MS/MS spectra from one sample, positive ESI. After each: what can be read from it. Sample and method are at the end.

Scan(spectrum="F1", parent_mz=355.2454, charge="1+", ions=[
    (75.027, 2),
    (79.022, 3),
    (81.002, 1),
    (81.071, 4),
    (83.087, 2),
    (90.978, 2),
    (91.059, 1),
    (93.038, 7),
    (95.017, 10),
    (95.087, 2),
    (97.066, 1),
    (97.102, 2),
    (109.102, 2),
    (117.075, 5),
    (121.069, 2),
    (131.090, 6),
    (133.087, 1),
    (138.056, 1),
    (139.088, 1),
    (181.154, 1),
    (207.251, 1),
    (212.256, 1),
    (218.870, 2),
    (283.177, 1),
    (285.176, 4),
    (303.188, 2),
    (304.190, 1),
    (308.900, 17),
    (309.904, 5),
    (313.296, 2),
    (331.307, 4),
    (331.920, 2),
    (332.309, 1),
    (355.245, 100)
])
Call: Best ion formula, uncertain: C18H36NaO5+. This ion alone may not settle the call. Elutes at 449 s.

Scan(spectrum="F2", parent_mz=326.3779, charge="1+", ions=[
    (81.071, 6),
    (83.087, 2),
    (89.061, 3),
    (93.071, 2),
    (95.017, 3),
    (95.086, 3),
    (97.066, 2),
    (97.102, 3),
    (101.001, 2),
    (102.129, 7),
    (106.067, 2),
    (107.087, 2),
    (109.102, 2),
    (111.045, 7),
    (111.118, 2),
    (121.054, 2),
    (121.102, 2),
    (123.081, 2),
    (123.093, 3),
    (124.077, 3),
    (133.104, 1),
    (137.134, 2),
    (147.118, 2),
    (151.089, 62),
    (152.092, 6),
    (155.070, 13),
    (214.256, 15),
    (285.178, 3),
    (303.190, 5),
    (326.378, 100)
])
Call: Best ion formula, uncertain: C22H48N+. This spectrum alone may not be enough to confirm it. Elutes at 447 s.

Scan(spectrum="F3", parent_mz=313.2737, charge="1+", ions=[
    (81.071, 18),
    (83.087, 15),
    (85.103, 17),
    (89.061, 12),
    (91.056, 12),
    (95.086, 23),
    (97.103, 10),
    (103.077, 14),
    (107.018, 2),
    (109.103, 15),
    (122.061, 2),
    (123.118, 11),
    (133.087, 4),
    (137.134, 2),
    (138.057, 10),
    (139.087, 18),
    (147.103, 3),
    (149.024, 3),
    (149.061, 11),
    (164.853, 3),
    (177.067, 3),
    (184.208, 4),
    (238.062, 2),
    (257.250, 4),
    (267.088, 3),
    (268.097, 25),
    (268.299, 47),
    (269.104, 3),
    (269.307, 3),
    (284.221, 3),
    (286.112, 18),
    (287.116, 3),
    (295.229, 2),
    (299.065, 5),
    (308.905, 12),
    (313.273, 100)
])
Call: Best ion formula, uncertain: C19H37O3+. This scan alone may not settle the call. (p = 0.84). Elutes at 462 s.
Peak formulas, by exact mass: 313.273 precursor; 257.250 C16H33O2+ (loss of C3H4O); 147.103 C7H15O3+ (loss of C12H22); 137.134 C10H17+ (loss of C9H20O3); 123.118 C9H15+ (loss of C10H22O3); 109.103 C8H13+; 103.077 C5H11O2+; 97.103 C7H13+; 95.086 C7H11+; 91.056 C7H7+; 85.103 C6H13+; 83.087 C6H11+; 81.071 C6H9+

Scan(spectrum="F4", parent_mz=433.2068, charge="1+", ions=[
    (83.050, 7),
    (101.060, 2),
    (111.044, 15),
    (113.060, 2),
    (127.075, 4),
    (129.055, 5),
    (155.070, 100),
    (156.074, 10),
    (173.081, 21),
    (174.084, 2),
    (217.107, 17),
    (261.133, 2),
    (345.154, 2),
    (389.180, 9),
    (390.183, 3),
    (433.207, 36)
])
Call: Tentatively 1,4,7,14,17,20-hexaoxacyclohexacosane-8,13,21,26-tetrone, O=C1CCCCC(=O)OCCOCCOC(=O)CCCCC(=O)OCCOCCO1 (C20H32O10, [M+H]+). Likely class: Carboxylic acids and derivatives. (p = 0.67). Elutes at 450 s.
Possible structures for C20H32O10 [M+H]+ (probability): 1,4,7,14,17,20-hexaoxacyclohexacosane-8,13,21,26-tetrone, O=C1CCCCC(=O)OCCOCCOC(=O)CCCCC(=O)OCCOCCO1 0.67; other 0.33
Peak formulas, by exact mass: 433.207 precursor; 389.180 C18H29O9+ (loss of C2H4O); 217.107 C10H17O5+; 173.081 C8H13O4+; 155.070 C8H11O3+; 129.055 C6H9O3+; 127.075 C7H11O2+; 111.044 C6H7O2+; 83.050 C5H7O+

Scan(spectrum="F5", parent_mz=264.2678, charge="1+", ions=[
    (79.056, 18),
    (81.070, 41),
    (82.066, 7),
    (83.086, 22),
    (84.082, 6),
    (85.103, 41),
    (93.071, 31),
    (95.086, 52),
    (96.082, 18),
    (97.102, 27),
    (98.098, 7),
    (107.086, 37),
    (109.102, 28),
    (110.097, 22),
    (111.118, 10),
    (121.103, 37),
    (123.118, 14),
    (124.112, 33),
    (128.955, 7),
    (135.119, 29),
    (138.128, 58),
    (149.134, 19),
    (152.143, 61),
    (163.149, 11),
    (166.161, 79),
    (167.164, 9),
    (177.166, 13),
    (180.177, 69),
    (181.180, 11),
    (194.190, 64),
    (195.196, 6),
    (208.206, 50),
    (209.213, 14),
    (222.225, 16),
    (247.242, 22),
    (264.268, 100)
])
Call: Ion C18H34N+, likely [M+H]+ of C18H33N; structure open. (p = 0.93). Elutes at 450 s.
Possible structures for C18H33N [M+H]+ (probability): octadec-10-enenitrile, CCCCCCCC=CCCCCCCCCC#N 0.30; other 0.70
Peak formulas, by exact mass: 264.268 precursor; 247.242 C18H31+ (loss of NH3); 208.206 C14H26N+ (loss of C4H8); 194.190 C13H24N+ (loss of C5H10); 177.166 C13H21+ (loss of C5H13N); 163.149 C12H19+ (loss of C6H15N); 152.143 C10H18N+ (loss of C8H16); 149.134 C11H17+ (loss of C7H17N); 138.128 C9H16N+ (loss of C9H18); 135.119 C10H15+ (loss of C8H19N); 124.112 C8H14N+ (loss of C10H20); 123.118 C9H15+ (loss of C9H19N); 121.103 C9H13+ (loss of C9H21N); 111.118 C8H15+ (loss of C10H19N); 110.097 C7H12N+ (loss of C11H22); 109.102 C8H13+ (loss of C10H21N); 107.086 C8H11+ (loss of C10H23N); 98.098 C6H12N+ (loss of C12H22); 97.102 C7H13+ (loss of C11H21N); 96.082 C6H10N+ (loss of C12H24); 95.086 C7H11+ (loss of C11H23N); 93.071 C7H9+ (loss of C11H25N); 85.103 C6H13+ (loss of C12H21N); 84.082 C5H10N+ (loss of C13H24); 83.086 C6H11+ (loss of C12H23N); 82.066 C5H8N+ (loss of C13H26); 81.070 C6H9+ (loss of C12H25N); 79.056 C6H7+ (loss of C12H27N)

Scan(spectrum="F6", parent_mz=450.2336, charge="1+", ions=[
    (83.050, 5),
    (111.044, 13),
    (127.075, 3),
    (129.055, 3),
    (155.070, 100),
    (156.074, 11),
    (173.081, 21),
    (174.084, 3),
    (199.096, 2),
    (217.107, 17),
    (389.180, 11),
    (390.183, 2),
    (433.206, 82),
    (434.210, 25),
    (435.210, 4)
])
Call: Likely 1,4,7,14,17,20-hexaoxacyclohexacosane-8,13,21,26-tetrone, O=C1CCCCC(=O)OCCOCCOC(=O)CCCCC(=O)OCCOCCO1 (C20H32O10, [M+NH4]+). Likely class: Carboxylic acids and derivatives. (p = 0.74). Elutes at 449 s.
Possible structures for C20H32O10 [M+NH4]+ (probability): 1,4,7,14,17,20-hexaoxacyclohexacosane-8,13,21,26-tetrone, O=C1CCCCC(=O)OCCOCCOC(=O)CCCCC(=O)OCCOCCO1 0.74; other 0.26
Peak formulas, by exact mass: 433.206 C20H33O10+ (loss of NH3); 389.180 C18H29O9+ (loss of C2H7NO); 217.107 C10H17O5+; 173.081 C8H13O4+; 155.070 C8H11O3+; 111.044 C6H7O2+; 83.050 C5H7O+

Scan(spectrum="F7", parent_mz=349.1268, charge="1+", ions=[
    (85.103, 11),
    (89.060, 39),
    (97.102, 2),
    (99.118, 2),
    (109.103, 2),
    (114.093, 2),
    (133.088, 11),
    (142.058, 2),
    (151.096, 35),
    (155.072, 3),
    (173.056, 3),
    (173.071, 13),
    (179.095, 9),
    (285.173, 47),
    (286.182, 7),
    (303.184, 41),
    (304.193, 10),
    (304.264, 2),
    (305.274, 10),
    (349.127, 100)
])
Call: Small ions: 109.103 C8H13+, 89.060 C4H9O2+, 85.103 C6H13+. Often a marker: 89.060 (polyethylene glycol unit); isomers are possible. Formula: undetermined. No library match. Elutes at 452 s.

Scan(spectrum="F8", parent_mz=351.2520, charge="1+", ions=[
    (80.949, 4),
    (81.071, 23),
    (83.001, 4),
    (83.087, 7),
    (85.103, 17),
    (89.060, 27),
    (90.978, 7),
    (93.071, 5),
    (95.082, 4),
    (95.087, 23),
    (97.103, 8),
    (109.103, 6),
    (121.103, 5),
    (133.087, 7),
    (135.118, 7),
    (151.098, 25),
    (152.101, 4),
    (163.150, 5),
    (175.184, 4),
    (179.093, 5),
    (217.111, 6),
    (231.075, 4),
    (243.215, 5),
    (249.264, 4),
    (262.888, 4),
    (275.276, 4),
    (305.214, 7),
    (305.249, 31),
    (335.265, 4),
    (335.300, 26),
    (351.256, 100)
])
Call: Mass differences fit CH2O2 to 305.249. Small ions: 163.150 C12H19+, 135.118 C10H15+, 121.103 C9H13+, 109.103 C8H13+, 97.103 C7H13+, 95.087 C7H11+, 93.071 C7H9+, 89.060 C4H9O2+, 85.103 C6H13+, 83.087 C6H11+, 81.071 C6H9+. Often a marker: 89.060 (polyethylene glycol unit); isomers are possible. Formula: undetermined. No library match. Elutes at 456 s.

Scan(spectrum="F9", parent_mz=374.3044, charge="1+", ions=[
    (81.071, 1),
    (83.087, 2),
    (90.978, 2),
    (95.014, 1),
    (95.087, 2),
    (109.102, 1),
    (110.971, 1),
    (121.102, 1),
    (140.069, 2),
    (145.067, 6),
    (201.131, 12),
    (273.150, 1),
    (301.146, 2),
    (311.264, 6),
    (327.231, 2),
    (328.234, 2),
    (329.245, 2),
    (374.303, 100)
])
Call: Ion formula C22H41NNaO2+; adduct and structure open. This ion alone may not settle the call. Elutes at 451 s.

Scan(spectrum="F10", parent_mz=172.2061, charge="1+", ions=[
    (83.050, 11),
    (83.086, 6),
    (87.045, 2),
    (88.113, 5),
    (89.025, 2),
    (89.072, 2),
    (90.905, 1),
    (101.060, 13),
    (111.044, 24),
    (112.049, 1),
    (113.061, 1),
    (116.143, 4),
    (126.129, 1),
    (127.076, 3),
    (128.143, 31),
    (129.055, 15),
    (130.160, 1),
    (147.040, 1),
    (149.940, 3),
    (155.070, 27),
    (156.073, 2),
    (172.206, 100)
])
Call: Best ion formula, uncertain: C11H26N+. This spectrum alone may not be enough to confirm it. Elutes at 466 s.

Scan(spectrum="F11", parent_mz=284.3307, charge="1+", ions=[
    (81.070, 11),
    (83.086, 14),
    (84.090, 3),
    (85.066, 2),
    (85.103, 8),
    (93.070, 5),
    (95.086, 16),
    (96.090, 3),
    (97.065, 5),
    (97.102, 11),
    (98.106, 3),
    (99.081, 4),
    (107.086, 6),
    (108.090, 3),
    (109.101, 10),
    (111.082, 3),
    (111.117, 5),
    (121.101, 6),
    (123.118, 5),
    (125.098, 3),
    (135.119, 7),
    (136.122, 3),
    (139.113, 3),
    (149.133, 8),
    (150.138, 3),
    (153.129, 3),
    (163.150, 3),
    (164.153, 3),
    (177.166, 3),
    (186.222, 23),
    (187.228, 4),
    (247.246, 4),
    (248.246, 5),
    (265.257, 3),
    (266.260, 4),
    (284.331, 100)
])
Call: Formula candidates: C19H42N+ 0.56. Assuming C19H42N+: fragments: 186.222 C12H28N+, 111.117 C8H15+, 97.102 C7H13+, 85.103 C6H13+, 83.086 C6H11+. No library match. Elutes at 464 s.

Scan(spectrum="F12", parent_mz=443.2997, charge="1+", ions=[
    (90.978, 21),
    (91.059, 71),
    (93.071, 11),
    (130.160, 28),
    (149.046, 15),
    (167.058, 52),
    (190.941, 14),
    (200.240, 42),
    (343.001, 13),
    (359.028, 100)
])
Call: Small ions: 130.160 C8H20N+, 93.071 C7H9+. Formula: undetermined. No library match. Elutes at 450 s.

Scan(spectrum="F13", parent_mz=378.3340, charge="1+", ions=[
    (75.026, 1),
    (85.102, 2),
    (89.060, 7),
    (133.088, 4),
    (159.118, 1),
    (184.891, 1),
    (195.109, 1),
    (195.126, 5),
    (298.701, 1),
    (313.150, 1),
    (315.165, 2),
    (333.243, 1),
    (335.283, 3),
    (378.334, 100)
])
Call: Best ion formula, uncertain: C24H44NO2+. This scan alone may not settle the call. (p = 0.57). Elutes at 463 s.
Possible structures for C24H43NO2 [M+H]+ (probability): CCCCCCN1CC(CC=O)C2CC(C3CCCC(OCC)C3)CCC21 0.15; other 0.85
Peak formulas, by exact mass: 378.334 precursor; 159.118 C12H15+; 85.102 C6H13+

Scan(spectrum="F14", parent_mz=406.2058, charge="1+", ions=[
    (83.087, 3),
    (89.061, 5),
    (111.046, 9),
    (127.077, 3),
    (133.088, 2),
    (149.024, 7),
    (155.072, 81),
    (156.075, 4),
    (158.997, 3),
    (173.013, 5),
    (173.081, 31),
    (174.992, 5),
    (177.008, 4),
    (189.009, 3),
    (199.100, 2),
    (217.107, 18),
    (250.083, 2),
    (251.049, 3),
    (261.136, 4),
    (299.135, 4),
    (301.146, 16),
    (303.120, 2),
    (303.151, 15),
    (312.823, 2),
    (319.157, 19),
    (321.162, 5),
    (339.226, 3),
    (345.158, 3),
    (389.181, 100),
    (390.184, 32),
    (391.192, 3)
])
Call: [M+NH4]+ of C18H28O9; a weak lead is 1,4,7,14,17-pentaoxacyclotricosane-8,13,18,23-tetrone, O=C1CCCCC(=O)OCCOC(=O)CCCCC(=O)OCCOCCO1 or something close to it. Likely class: Carboxylic acids and derivatives. (p = 0.52). Elutes at 449 s.
Possible structures for C18H28O9 [M+NH4]+ (probability): 1,4,7,14,17-pentaoxacyclotricosane-8,13,18,23-tetrone, O=C1CCCCC(=O)OCCOC(=O)CCCCC(=O)OCCOCCO1 0.37; other 0.63
Peak formulas, by exact mass: 389.181 C18H29O9+ (loss of NH3); 217.107 C10H17O5+ (loss of C8H15NO4); 173.081 C8H13O4+; 155.072 C8H11O3+; 149.024 C8H5O3+; 111.046 C6H7O2+; 89.061 C4H9O2+

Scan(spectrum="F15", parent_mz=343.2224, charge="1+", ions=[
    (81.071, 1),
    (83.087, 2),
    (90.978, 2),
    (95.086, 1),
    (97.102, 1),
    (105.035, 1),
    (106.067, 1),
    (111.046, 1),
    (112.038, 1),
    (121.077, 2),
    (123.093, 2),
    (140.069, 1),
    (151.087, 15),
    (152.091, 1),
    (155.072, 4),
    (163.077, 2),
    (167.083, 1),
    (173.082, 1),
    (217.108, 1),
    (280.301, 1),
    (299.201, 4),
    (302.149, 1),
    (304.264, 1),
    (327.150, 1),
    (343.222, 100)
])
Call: Small ions: 123.093 C7H11N2+, 111.046 C6H7O2+, 97.102 C7H13+, 95.086 C7H11+, 83.087 C6H11+, 81.071 C6H9+. Formula candidates: C17H31N2O5+ 0.31. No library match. Elutes at 448 s.

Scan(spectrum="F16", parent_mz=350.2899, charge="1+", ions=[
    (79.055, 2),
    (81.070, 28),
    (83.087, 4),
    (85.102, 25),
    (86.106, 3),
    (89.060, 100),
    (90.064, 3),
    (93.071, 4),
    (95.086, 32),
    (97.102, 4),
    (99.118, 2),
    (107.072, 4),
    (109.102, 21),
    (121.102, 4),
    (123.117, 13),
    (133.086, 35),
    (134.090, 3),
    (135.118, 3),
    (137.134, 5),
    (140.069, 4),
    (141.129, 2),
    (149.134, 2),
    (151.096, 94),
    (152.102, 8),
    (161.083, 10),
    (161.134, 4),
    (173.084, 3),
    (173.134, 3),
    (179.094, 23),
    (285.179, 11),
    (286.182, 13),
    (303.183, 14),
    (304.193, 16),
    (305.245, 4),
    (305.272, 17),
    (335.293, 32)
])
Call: Ion C18H40NO5+, likely [M+NH4]+ of C18H36O5; structure open. This scan alone may not settle the call. (p = 0.87). Elutes at 448 s.
Possible structures for C18H36O5 [M+NH4]+ (probability): CCCCCCCCCCCOCCOCCOCCOC=O (in silico) 0.12; other 0.88
Peak formulas, by exact mass: 305.272 C17H37O4+ (loss of CH3NO); 151.096 C6H15O4+ (loss of C12H25NO); 137.134 C10H17+; 123.117 C9H15+; 109.102 C8H13+; 107.072 C4H11O3+; 97.102 C7H13+; 95.086 C7H11+; 85.102 C6H13+; 83.087 C6H11+; 81.070 C6H9+

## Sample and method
Instrument: Q Exactive
Study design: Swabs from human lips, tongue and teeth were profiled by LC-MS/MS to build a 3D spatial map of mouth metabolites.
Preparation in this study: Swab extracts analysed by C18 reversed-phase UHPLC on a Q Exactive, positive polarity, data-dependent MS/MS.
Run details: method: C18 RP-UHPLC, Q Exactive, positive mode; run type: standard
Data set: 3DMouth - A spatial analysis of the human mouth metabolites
Keywords: Human, Swab, Mouth, Teeth
MassIVE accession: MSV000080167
